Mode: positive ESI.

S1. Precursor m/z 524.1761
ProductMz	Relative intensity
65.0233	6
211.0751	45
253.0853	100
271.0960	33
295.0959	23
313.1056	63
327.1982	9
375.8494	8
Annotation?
Ion formula probably C24H30NO12+. tR 4.3 min.
Fragment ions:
- 295.0959: C18H15O4+
- 271.0960: C16H15O4+
- 253.0853: C16H13O3+
- 211.0751: C14H11O2+
- 65.0233: CH5O3+

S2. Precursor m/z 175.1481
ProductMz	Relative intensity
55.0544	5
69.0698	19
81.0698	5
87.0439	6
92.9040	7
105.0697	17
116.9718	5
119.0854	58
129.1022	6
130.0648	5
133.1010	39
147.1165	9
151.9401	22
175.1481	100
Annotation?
Mass differences fit C2H4 to 147.1165, C3H6 to 133.1010, C4H8 to 119.0854. Low-mass fragments fit 147.1165 C11H15+, 133.1010 C10H13+, 119.0854 C9H11+, 105.0697 C8H9+, 81.0698 C6H9+, 69.0698 C5H9+, 55.0544 C4H7+. No confident formula. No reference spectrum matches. tR 4.4 min.

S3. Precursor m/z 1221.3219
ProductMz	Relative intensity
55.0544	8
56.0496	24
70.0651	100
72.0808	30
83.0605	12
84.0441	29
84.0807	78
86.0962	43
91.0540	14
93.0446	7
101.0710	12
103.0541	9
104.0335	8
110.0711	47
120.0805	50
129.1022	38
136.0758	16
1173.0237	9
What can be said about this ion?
Low-mass fragments fit 136.0758 C8H10NO+, 129.1022 C6H13N2O+, 120.0805 C8H10N+, 110.0711 C5H8N3+, 103.0541 C8H7+, 101.0710 C4H9N2O+, 93.0446 C5H5N2+, 91.0540 C7H7+, 86.0962 C5H12N+, 84.0807 C5H10N+, 84.0441 C4H6NO+, 83.0605 C4H7N2+, 72.0808 C4H10N+, 70.0651 C4H8N+, 56.0496 C3H6N+, 55.0544 C4H7+. Possible markers: 136.0758 (tyrosine immonium), 120.0805 (phenylalanine immonium), 110.0711 (histidine immonium). No confident formula. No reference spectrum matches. tR 4.9 min.

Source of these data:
Sample origin: Mus musculus
Mass spectrometer: Q Exactive
Sample metadata: material: gallbladder; extract: 70% methanol
Project: BAAT knockout mouse metabolome
Keywords: Mouse, bile acid, BAAT
